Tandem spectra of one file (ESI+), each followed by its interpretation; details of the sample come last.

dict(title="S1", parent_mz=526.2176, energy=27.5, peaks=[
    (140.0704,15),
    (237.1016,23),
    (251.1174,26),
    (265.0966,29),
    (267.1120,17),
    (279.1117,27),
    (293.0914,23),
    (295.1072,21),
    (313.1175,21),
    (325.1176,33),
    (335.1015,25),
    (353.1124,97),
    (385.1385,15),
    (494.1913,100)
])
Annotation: Formula: undetermined. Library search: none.

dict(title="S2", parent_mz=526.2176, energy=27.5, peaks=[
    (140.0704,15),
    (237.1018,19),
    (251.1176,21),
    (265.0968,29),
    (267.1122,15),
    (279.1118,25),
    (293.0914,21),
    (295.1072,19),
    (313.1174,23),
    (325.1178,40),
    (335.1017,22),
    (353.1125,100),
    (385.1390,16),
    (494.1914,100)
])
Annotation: Mass differences fit CH4O to 494.1914. By mass alone: 140.0704 C7H10NO2+. Tentative formulas, best first: C27H32N3O8+, score 0.33. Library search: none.

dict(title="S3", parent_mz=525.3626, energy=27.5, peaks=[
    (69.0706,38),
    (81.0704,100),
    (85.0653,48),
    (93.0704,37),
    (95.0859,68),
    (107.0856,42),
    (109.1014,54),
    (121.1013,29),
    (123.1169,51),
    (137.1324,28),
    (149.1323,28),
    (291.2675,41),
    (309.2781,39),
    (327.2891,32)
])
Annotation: Tentative formulas, best first: C26H53O10+, score 0.75. The first would be C26H52O10 as [M+H]+. Assuming C26H53O10+: fragment formulas: 327.2891 C20H39O3+, 149.1323 C11H17+, 137.1324 C10H17+, 123.1169 C9H15+, 121.1013 C9H13+, 109.1014 C8H13+, 107.0856 C8H11+, 95.0859 C7H11+, 93.0704 C7H9+, 85.0653 C5H9O+, 81.0704 C6H9+, 69.0706 C5H9+. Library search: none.

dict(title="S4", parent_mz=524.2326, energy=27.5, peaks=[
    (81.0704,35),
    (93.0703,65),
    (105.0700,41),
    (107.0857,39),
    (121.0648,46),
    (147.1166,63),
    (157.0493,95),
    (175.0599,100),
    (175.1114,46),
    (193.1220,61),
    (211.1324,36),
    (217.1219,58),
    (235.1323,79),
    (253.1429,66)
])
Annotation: Ion formula probably C22H38NO13+.
Peak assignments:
81.0704 = C6H9+
93.0703 = C7H9+
105.0700 = C8H9+
107.0857 = C8H11+
121.0648 = C8H9O+
147.1166 = C11H15+
157.0493 = C7H9O4+
175.0599 = C7H11O5+
175.1114 = C12H15O+
193.1220 = C12H17O2+
211.1324 = C12H19O3+
217.1219 = C14H17O2+
235.1323 = C14H19O3+
253.1429 = C14H21O4+

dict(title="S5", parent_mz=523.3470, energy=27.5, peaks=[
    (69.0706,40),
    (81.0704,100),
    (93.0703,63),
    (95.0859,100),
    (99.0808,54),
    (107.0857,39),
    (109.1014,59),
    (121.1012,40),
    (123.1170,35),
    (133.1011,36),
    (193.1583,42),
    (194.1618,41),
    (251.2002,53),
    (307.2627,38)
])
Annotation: Tentative formulas, best first: C26H51O10+, score 0.67. The first would be C26H50O10 as [M+H]+. Assuming C26H51O10+: fragment formulas: 251.2002 C16H27O2+, 193.1583 C13H21O+, 133.1011 C10H13+, 123.1170 C9H15+, 121.1012 C9H13+, 109.1014 C8H13+, 107.0857 C8H11+, 99.0808 C6H11O+, 95.0859 C7H11+, 93.0703 C7H9+, 81.0704 C6H9+, 69.0706 C5H9+. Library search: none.

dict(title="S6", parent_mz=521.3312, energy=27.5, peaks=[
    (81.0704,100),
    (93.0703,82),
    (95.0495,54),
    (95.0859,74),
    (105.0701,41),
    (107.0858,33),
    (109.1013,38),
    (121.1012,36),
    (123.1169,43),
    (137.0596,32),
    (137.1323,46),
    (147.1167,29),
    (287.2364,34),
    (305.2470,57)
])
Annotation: C26H49O10+; most likely C26H48O10 as [M+H]+. No structure assigned.
Peak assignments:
81.0704 = C6H9+
93.0703 = C7H9+
95.0495 = C6H7O+
95.0859 = C7H11+
105.0701 = C8H9+
107.0858 = C8H11+
109.1013 = C8H13+
121.1012 = C9H13+
123.1169 = C9H15+
137.0596 = C8H9O2+
137.1323 = C10H17+
147.1167 = C11H15+

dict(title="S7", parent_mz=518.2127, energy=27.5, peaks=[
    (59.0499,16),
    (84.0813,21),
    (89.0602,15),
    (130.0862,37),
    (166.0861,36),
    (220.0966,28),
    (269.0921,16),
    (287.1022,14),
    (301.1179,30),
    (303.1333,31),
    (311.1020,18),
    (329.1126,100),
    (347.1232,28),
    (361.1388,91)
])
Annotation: By mass alone: 130.0862 C6H12NO2+, 89.0602 C4H9O2+, 84.0813 C5H10N+. Often a marker: 84.0813 (lysine or pipecolate immonium); isomers are possible. Tentative formulas, best first: C25H32N3O9+, score 0.33. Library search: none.

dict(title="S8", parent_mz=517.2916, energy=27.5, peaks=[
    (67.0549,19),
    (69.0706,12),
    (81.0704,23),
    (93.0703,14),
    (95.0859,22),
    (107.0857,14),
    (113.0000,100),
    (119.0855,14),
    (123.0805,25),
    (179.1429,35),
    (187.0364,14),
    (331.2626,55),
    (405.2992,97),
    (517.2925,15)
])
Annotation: Ion formula probably C26H46O8P+.
Peak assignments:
67.0549 = C5H7+
69.0706 = C5H9+
81.0704 = C6H9+
93.0703 = C7H9+
95.0859 = C7H11+
107.0857 = C8H11+
113.0000 = CH6O4P+
119.0855 = C9H11+
123.0805 = C8H11O+
179.1429 = C12H19O+
187.0364 = C4H12O6P+
331.2626 = C22H35O2+
405.2992 = C25H41O4+
517.2925 = C26H46O8P+ precursor

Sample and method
Organism listed for the study: Pithecellobium dulce
Acquired on: Q Exactive
Study: Reference metabolome of Pithecellobium dulce, several tissues, redundant spectra removed
